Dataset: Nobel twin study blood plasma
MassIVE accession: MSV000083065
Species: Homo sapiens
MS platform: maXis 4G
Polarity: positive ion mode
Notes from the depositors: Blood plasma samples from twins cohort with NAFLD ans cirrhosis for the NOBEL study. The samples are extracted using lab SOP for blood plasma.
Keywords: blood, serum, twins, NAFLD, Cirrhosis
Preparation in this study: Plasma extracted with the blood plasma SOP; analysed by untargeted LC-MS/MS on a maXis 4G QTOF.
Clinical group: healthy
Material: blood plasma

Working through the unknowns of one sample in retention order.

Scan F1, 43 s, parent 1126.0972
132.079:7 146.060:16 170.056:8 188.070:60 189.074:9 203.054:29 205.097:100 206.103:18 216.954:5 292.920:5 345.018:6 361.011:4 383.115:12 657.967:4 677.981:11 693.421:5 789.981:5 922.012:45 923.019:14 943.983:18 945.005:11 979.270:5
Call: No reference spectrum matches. No formula scored well. Mass differences fit C8H13NO5 to 923.019. Fragments with one fitting formula: 170.056 C6H8N3O3+.

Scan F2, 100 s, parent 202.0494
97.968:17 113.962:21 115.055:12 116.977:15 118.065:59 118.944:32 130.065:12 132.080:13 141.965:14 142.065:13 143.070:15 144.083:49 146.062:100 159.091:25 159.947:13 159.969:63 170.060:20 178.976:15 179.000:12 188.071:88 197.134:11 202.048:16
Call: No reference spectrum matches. No formula scored well. Fragments with one fitting formula: 142.065 C10H8N+, 130.065 C9H8N+, 118.065 C8H8N+.

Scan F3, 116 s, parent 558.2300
110.072:37[C5H8N3+] 130.064:18 165.077:21[C7H9N4O+] 188.077:16[C5H10N5O3+] 205.095:55 221.058:24 256.014:21 261.044:16 269.125:17[C11H17N4O4+] 279.069:17[C6H11N6O7+] 313.999:21 337.842:17 340.982:17 391.060:16 397.079:16[C18H13N4O7+] 429.098:28 455.079:18 477.692:16 498.021:18 527.478:20 556.127:16 558.232:100[C25H32N7O8+ precursor]
Call: Tentative composition C25H32N7O8+. A better scan would help confirm this.
Candidates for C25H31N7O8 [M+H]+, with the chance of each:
  NC(Cc1cnc[nH]1)C(=O)NC(Cc1c[nH]c2ccccc12)C(=O)NC(CCC(=O)O)C(=O)NC(CO)C(=O)O (in silico) 7%
  NC(Cc1c[nH]c2ccccc12)C(=O)NC(Cc1cnc[nH]1)C(=O)NC(CCC(=O)O)C(=O)NC(CO)C(=O)O (in silico) 3%
  other 90%

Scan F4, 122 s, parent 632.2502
132.082:24 132.998:9 146.064:38[C6H12NOS+] 156.015:11 159.091:14 188.070:49[C11H10NO2+] 189.076:22 205.060:12[C10H9N2O3+] 205.096:100[C9H11N5O+•] 227.088:11[C6H15N2O7+] 243.045:26 265.037:10 403.114:10[C19H19N2O8+] 421.955:12 447.134:82[C20H23N4O6S+] 448.143:11[C22H26NO7S+] 451.128:12[C19H23N4O7S+] 491.102:9 520.039:9 539.037:8 545.206:9 629.268:8
Call: Tentative composition C28H38N7O8S+.

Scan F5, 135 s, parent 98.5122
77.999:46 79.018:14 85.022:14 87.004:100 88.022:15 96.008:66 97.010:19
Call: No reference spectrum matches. No formula scored well.

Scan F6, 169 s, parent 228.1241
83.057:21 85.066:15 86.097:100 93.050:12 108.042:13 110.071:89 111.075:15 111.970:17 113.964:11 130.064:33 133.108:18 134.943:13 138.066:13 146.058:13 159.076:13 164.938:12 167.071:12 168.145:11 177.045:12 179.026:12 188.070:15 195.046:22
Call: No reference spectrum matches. No formula scored well. Fragments with one fitting formula: 167.071 C9H11O3+, 110.071 C5H8N3+, 86.097 C5H12N+.

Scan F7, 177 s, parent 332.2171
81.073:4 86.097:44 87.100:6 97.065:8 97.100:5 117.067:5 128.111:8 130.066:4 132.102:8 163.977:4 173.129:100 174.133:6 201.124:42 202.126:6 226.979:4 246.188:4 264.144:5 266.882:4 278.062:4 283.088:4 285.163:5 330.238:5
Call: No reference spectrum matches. No formula scored well. Fragments with one fitting formula: 173.129 C8H17N2O2+, 132.102 C6H14NO2+, 97.065 C6H9O+, 86.097 C5H12N+.

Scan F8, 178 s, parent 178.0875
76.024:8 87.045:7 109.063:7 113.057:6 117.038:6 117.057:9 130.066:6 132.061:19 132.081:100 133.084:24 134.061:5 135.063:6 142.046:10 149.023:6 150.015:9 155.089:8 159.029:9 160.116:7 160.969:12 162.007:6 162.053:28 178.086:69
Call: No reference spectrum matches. No formula scored well. Mass differences fit CH2O2 to 132.081. Fragments with one fitting formula: 132.081 C9H10N+.

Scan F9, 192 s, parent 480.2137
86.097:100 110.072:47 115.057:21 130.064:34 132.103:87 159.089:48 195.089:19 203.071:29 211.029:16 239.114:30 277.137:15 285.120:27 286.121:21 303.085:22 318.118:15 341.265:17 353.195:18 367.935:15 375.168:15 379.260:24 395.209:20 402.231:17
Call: Tentative composition C26H30N3O6+.

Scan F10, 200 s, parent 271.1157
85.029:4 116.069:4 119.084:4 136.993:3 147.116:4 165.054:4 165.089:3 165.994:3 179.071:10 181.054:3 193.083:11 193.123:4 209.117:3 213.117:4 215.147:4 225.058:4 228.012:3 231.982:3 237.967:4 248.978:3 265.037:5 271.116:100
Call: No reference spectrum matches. No formula scored well. Fragments with one fitting formula: 85.029 C4H5O2+.

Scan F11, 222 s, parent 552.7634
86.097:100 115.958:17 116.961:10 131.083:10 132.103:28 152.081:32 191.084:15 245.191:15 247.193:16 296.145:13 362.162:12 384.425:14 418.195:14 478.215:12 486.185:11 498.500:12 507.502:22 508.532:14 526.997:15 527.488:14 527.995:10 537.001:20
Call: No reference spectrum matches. No formula scored well. Fragments with one fitting formula: 132.103 C6H14NO2+, 86.097 C5H12N+.

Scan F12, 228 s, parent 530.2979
120.081:16[C8H10N+] 127.086:25[C6H11N2O+] 155.082:25[C7H11N2O2+] 173.104:9[C6H13N4O2+] 187.072:9[C7H11N2O4+] 188.872:9 203.087:11 218.128:9 229.153:100 246.990:10 251.138:11[C11H17N5O2+•] 376.218:10[C15H30N5O6+] 401.181:15 459.797:9 465.206:9 489.062:10 489.655:10 498.487:24 507.492:12 512.288:10[C27H38N5O5+ loss of H2O] 514.094:13 530.294:45[C27H40N5O6+ precursor]
Call: Tentative composition C27H40N5O6+.
Candidates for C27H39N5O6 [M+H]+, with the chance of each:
  CCC(C)C(NC(=O)C1CCCN1C(=O)C(Cc1ccccc1)NC(=O)C1CCCN1C(=O)CN)C(=O)O 31%
  CC(C)CC(NC(=O)C1CCCN1C(=O)C(Cc1ccccc1)NC(=O)C1CCCN1C(=O)CN)C(=O)O 6%
  other 63%

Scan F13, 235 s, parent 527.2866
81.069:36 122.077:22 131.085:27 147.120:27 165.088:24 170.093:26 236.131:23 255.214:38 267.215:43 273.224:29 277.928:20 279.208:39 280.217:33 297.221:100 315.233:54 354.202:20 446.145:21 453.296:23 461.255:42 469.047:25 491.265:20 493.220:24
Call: Tentative composition C27H43O10+. Some main peaks are unassigned, so the spectrum may be mixed.

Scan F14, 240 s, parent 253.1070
121.101:3 133.067:6 135.080:3 147.044:6[C9H7O2+] 147.078:10 165.056:9 175.076:6[C11H11O2+ loss of C2H6O3] 176.078:4 179.067:11 189.984:4 193.014:5 193.087:100[C11H13O3+ loss of C2H4O2] 194.091:22 197.089:3 207.102:22[C12H15O3+ loss of CH2O2] 213.007:4 224.059:6 226.060:4 232.109:3 235.078:3 235.104:6 253.108:56[C13H17O5+ precursor]
Call: C13H17O5+; most likely C13H16O5 as [M+H]+. No structure assigned.

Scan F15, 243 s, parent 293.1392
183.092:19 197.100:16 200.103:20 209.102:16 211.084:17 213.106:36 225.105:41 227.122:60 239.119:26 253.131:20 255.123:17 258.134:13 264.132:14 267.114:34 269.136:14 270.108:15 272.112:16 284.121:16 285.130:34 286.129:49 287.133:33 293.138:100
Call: Tentative composition C16H21O5+. A better scan would help confirm this. Some main peaks are unassigned, so the spectrum may be mixed.
